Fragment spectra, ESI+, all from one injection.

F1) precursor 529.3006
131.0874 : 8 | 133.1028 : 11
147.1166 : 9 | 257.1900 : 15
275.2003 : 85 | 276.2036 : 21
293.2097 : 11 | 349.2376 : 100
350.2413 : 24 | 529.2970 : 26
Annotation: The ion is C27H45O10+. A better scan would help confirm this. Eluted at 242 s.
Peak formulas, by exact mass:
529.2970 C27H45O10+ precursor
349.2376 C21H33O4+
293.2097 C18H29O3+
275.2003 C18H27O2+
257.1900 C18H25O+
147.1166 C11H15+

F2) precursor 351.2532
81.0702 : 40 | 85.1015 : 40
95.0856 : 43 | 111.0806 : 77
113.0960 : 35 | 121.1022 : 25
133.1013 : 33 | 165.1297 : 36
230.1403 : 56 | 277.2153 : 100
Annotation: Low-mass fragments fit 133.1013 C10H13+, 111.0806 C7H11O+, 95.0856 C7H11+, 85.1015 C6H13+, 81.0702 C6H9+. No confident formula. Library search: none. Eluted at 246 s.

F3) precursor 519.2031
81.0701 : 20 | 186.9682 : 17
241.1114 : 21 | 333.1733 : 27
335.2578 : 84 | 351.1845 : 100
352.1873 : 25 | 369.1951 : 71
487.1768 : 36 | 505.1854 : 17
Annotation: Losses from the precursor: CH4O to 487.1768. Low-mass fragments fit 81.0701 C6H9+. No confident formula. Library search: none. Eluted at 246 s.

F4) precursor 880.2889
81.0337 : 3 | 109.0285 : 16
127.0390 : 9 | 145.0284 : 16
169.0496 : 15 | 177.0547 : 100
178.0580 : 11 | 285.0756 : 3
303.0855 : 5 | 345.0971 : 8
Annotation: [M+NH4]+ of C40H46O21; a weak lead is COc1cc(C=CC(=O)OCC2OC(COC(C)=O)(OC3OC(COC(C)=O)C(O)C(OC(C)=O)C3OC(C)=O)C(OC(=O)C=Cc3ccc(O)c(OC)c3)C2O)ccc1O or something close to it. Eluted at 248 s.
Structure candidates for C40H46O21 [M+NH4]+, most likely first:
COc1cc(C=CC(=O)OCC2OC(COC(C)=O)(OC3OC(COC(C)=O)C(OC(C)=O)C(O)C3OC(C)=O)C(OC(=O)C=Cc3ccc(O)c(OC)c3)C2O)ccc1O (0.30)
COc1cc(C=CC(=O)OCC2OC(COC(C)=O)(OC3OC(COC(C)=O)C(O)C(OC(C)=O)C3OC(C)=O)C(OC(=O)C=Cc3ccc(O)c(OC)c3)C2O)ccc1O (0.19)
COc1cc(C=CC(=O)OCC2OC(COC(C)=O)(OC3OC(COC(C)=O)C(OC(C)=O)C(OC(C)=O)C3O)C(OC(=O)C=Cc3ccc(O)c(OC)c3)C2O)ccc1O (0.09)
not listed (0.42)
Peak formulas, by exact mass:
345.0971 C18H17O7+
303.0855 C16H15O6+
177.0547 C10H9O3+
169.0496 C8H9O4+
145.0284 C9H5O2+
127.0390 C6H7O3+
109.0285 C6H5O2+

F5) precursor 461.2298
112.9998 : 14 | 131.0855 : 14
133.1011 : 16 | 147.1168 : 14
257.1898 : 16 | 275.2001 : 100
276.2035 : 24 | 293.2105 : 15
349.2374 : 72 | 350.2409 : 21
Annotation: Low-mass fragments fit 147.1168 C11H15+, 133.1011 C10H13+, 131.0855 C10H11+. No confident formula. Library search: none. Eluted at 240 s.

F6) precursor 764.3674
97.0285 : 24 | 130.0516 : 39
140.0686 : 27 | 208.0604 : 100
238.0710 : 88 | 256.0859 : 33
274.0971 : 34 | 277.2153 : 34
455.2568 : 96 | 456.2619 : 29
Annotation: Low-mass fragments fit 97.0285 C5H5O2+. No confident formula. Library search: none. Eluted at 238 s.

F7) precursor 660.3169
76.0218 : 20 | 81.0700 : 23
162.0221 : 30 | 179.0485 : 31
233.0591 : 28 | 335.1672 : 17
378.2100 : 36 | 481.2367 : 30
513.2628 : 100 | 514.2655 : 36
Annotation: Low-mass fragments fit 81.0700 C6H9+. Ranked ion formulas (unconfirmed): C30H50N3O11S+ 0.09. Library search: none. Eluted at 241 s.

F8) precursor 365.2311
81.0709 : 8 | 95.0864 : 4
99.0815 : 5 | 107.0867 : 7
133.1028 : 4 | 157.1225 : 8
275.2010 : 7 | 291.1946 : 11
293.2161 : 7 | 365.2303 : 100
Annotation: Tentative composition C21H33O5+. A better scan would help confirm this. Eluted at 245 s.

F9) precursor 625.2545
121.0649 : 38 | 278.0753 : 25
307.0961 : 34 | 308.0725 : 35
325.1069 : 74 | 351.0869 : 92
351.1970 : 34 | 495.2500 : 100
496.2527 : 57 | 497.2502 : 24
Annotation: The ion is C36H37N2O8+. Eluted at 240 s.
Peak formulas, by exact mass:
496.2527 C35H32N2O+•
351.1970 C23H27O3+
351.0869 C20H15O6+
325.1069 C19H17O5+
307.0961 C19H15O4+
278.0753 C9H14N2O8+•
121.0649 C8H9O+

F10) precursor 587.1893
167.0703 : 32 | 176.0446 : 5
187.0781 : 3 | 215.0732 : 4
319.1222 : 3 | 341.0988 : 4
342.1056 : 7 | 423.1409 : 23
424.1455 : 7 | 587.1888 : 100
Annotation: Likely formula C31H32O10 ([M+Na]+, ion C31H32NaO10+). Another ion of the same compound would help confirm this. Eluted at 240 s.
Peak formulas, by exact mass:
587.1888 C31H32NaO10+ precursor
423.1409 C22H24NaO7+
342.1056 C17H19NaO6+•
341.0988 C17H18NaO6+
176.0446 C8H9NaO3+•
167.0703 C9H11O3+

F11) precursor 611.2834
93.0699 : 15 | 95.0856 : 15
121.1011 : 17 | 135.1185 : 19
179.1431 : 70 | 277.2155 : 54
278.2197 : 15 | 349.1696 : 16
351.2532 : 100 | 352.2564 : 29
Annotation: Low-mass fragments fit 121.1011 C9H13+, 95.0856 C7H11+, 93.0699 C7H9+. No confident formula. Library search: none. Eluted at 246 s.

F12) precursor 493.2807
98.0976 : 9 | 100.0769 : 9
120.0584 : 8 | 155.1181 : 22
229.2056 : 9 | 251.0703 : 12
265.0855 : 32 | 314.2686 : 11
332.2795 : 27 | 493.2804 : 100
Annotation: The ion is C28H37N4O4+. A better scan would help confirm this. Eluted at 249 s.

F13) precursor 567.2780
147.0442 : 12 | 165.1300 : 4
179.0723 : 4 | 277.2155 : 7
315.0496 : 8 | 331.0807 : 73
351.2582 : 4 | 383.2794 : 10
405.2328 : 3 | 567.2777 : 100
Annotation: The ion is C27H44NaO11+. Another ion of the same compound would help confirm this. Eluted at 249 s.

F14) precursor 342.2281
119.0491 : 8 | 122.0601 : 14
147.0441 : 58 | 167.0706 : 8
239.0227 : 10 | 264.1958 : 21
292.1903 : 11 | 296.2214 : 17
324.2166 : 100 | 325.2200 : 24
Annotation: Losses from the precursor: H2O to 324.2166. Low-mass fragments fit 122.0601 C7H8NO+. No confident formula. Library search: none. Eluted at 239 s.

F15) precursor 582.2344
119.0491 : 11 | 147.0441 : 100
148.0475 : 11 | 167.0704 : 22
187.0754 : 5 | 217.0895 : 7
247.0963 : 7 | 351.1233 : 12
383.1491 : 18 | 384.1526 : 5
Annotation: Likely formula C31H32O10 ([M+NH4]+, ion C31H36NO10+). Eluted at 240 s.
Peak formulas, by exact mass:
383.1491 C22H23O6+
351.1233 C21H19O5+
247.0963 C14H15O4+
187.0754 C12H11O2+
167.0704 C9H11O3+
147.0441 C9H7O2+
119.0491 C8H7O+

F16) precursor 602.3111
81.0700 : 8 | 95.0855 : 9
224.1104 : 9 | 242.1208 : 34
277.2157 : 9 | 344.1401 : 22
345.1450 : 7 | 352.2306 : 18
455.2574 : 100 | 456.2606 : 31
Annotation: Tentative composition C28H48N3O9S+. Class: Carboxylic acids and derivatives. Another ion of the same compound would help confirm this. Eluted at 244 s.
Peak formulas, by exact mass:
455.2574 C23H39N2O5S+
352.2306 C20H34NO2S+
344.1401 C15H24N2O5S+•
277.2157 C18H29O2+
242.1208 C12H20NO2S+
224.1104 C12H18NOS+
95.0855 C7H11+
81.0700 C6H9+

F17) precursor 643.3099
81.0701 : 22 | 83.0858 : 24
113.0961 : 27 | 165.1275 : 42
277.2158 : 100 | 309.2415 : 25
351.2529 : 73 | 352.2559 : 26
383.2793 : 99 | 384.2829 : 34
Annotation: Low-mass fragments fit 165.1275 C11H17O+, 113.0961 C7H13O+, 83.0858 C6H11+, 81.0701 C6H9+. No confident formula. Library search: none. Eluted at 246 s.

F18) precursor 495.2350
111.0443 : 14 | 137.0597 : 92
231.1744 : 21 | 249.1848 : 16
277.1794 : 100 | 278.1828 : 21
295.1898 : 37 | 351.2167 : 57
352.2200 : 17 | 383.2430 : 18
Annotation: Low-mass fragments fit 111.0443 C6H7O2+. Ranked ion formulas (unconfirmed): C24H35N2O9+ 0.10. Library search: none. Eluted at 244 s.

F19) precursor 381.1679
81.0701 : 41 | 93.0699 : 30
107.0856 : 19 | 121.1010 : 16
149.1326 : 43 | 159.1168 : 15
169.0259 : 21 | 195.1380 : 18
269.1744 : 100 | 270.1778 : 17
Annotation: Low-mass fragments fit 159.1168 C12H15+, 149.1326 C11H17+, 121.1010 C9H13+, 107.0856 C8H11+, 93.0699 C7H9+, 81.0701 C6H9+. No confident formula. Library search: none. Eluted at 239 s.

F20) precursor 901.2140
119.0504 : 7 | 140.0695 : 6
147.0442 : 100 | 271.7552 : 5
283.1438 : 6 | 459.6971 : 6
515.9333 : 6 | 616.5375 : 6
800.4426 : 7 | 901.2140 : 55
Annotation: [M+K]+ of C40H46O21; a weak lead is COc1cc(C=CC(=O)OCC2OC(COC(C)=O)(OC3OC(COC(C)=O)C(O)C(OC(C)=O)C3OC(C)=O)C(OC(=O)C=Cc3ccc(O)c(OC)c3)C2O)ccc1O or something close to it. Class: Carboxylic acids and derivatives. Another ion of the same compound would help confirm this. Eluted at 250 s.
Peak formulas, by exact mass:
901.2140 C40H46KO21+ precursor
147.0442 C9H7O2+

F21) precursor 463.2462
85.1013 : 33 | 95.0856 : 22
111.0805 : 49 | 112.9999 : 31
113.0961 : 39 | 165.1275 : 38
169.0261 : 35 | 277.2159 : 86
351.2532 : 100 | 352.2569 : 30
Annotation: Low-mass fragments fit 165.1275 C11H17O+, 113.0961 C7H13O+, 111.0805 C7H11O+, 95.0856 C7H11+, 85.1013 C6H13+. No confident formula. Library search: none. Eluted at 246 s.

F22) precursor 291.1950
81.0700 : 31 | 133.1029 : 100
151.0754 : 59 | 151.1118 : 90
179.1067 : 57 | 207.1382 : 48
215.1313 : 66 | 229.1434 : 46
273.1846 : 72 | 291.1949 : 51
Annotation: The ion is C18H27O3+. Eluted at 241 s.
Peak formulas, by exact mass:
291.1949 C18H27O3+ precursor
273.1846 C18H25O2+
207.1382 C13H19O2+
179.1067 C11H15O2+
151.1118 C10H15O+
151.0754 C9H11O2+
81.0700 C6H9+

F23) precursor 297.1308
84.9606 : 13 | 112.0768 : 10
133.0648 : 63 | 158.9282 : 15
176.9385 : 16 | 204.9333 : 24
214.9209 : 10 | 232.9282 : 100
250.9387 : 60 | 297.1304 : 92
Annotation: Likely inorganic or metal-containing ion. A better scan would help confirm this. Eluted at 243 s.

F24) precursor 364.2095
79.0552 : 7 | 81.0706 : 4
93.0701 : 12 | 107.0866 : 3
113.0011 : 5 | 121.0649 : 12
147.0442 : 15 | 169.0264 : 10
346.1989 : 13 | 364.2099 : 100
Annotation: Losses from the precursor: H2O to 346.1989. Low-mass fragments fit 121.0649 C8H9O+, 93.0701 C7H9+, 81.0706 C6H9+. No confident formula. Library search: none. Eluted at 240 s.

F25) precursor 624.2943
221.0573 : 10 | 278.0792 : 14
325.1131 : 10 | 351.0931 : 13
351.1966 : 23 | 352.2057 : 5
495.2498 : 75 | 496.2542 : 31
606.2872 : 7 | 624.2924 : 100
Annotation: Tentative composition C28H47N3NaO9S+. Eluted at 242 s.
Peak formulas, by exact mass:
624.2924 C28H47N3NaO9S+ precursor
495.2498 C23H40N2NaO6S+
351.0931 C14H18NNaO8+•

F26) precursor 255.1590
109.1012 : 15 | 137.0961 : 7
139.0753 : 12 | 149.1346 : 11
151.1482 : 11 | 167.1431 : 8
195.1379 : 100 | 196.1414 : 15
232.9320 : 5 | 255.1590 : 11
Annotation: Likely formula C14H22O4 ([M+H]+, ion C14H23O4+). Eluted at 251 s.
Peak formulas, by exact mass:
255.1590 C14H23O4+ precursor
195.1379 C12H19O2+
167.1431 C11H19O+
151.1482 C11H19+
139.0753 C8H11O2+
137.0961 C9H13O+
109.1012 C8H13+

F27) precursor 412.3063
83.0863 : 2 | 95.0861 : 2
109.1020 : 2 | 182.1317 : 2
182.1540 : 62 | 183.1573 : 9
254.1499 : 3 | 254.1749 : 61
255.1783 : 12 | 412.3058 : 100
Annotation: Ranked ion formulas (unconfirmed): C23H42NO5+ 0.67. Under C23H42NO5+: fragments: 254.1749 C14H24NO3+, 182.1540 C11H20NO+. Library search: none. Eluted at 245 s.

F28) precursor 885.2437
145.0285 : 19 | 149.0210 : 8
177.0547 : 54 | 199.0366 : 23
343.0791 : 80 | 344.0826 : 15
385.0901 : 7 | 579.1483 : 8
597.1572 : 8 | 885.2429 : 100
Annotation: [M+Na]+ of C40H46O21; a weak lead is COc1cc(C=CC(=O)OCC2OC(COC(C)=O)(OC3OC(COC(C)=O)C(O)C(OC(C)=O)C3OC(C)=O)C(OC(=O)C=Cc3ccc(O)c(OC)c3)C2O)ccc1O or something close to it. Class: Carboxylic acids and derivatives. Eluted at 248 s.
Structure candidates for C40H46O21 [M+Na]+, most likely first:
COc1cc(C=CC(=O)OCC2OC(COC(C)=O)(OC3OC(COC(C)=O)C(OC(C)=O)C(O)C3OC(C)=O)C(OC(=O)C=Cc3ccc(O)c(OC)c3)C2O)ccc1O (0.30)
COc1cc(C=CC(=O)OCC2OC(COC(C)=O)(OC3OC(COC(C)=O)C(O)C(OC(C)=O)C3OC(C)=O)C(OC(=O)C=Cc3ccc(O)c(OC)c3)C2O)ccc1O (0.19)
COc1cc(C=CC(=O)OCC2OC(COC(C)=O)(OC3OC(COC(C)=O)C(OC(C)=O)C(OC(C)=O)C3O)C(OC(=O)C=Cc3ccc(O)c(OC)c3)C2O)ccc1O (0.12)
COc1cc(C=CC(=O)OCC2OC(CO)(OC3OC(COC(C)=O)C(OC(C)=O)C(OC(C)=O)C3OC(C)=O)C(OC(=O)C=Cc3ccc(O)c(OC)c3)C2O)ccc1O (0.06)
not listed (0.33)
Peak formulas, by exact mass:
885.2429 C40H46NaO21+ precursor
343.0791 C16H16NaO7+
199.0366 C10H8NaO3+
177.0547 C10H9O3+
149.0210 C6H6NaO3+
145.0285 C9H5O2+

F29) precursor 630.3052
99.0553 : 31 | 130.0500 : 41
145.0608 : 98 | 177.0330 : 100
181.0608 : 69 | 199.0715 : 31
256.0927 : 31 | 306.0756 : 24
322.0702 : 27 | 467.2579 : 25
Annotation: Tentative composition C29H48N3O10S+. Eluted at 243 s.
Peak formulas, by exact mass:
256.0927 C10H14N3O5+
199.0715 C8H11N2O4+
181.0608 C8H9N2O3+
145.0608 C5H9N2O3+
130.0500 C5H8NO3+
99.0553 C4H7N2O+

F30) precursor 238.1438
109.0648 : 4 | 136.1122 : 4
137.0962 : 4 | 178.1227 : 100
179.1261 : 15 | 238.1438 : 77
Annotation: Likely formula C13H19NO3 ([M+H]+, ion C13H20NO3+). Eluted at 241 s.
Peak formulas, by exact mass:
238.1438 C13H20NO3+ precursor
178.1227 C11H16NO+
136.1122 C9H14N+

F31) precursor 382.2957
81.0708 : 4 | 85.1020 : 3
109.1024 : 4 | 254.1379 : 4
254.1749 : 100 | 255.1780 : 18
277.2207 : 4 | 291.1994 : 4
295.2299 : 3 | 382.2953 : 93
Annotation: Tentative composition C22H40NO4+. A better scan would help confirm this. Eluted at 247 s.
Peak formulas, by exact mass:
382.2953 C22H40NO4+ precursor
254.1749 C14H24NO3+
81.0708 C6H9+

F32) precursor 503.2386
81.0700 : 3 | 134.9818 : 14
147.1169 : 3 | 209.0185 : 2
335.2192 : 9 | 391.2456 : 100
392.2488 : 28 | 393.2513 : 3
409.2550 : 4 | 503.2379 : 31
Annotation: Tentative composition C22H41NaO9P+. Eluted at 245 s.
Peak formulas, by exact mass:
503.2379 C22H41NaO9P+ precursor
409.2550 C21H38NaO6+
391.2456 C21H36NaO5+
335.2192 C18H32NaO4+
134.9818 CH5NaO4P+

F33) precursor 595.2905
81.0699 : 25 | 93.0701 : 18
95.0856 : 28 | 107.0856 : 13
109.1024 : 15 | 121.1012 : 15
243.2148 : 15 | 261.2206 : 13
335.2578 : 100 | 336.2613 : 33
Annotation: Low-mass fragments fit 121.1012 C9H13+, 107.0856 C8H11+, 95.0856 C7H11+, 93.0701 C7H9+, 81.0699 C6H9+. No confident formula. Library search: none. Eluted at 243 s.

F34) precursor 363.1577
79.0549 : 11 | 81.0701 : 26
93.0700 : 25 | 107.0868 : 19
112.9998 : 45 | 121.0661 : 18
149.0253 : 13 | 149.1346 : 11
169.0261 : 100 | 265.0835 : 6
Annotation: Low-mass fragments fit 93.0700 C7H9+, 81.0701 C6H9+, 79.0549 C6H7+. No confident formula. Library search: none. Eluted at 243 s.

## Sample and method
Species: Zea mays
Instrument: Q-Exactive
Preparation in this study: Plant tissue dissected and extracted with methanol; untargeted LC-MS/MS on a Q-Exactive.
Treatment: untreated control
Extract: methanol
Material: corn plant tissue
Dataset: Corn-Bacillus Interaction V
Accession: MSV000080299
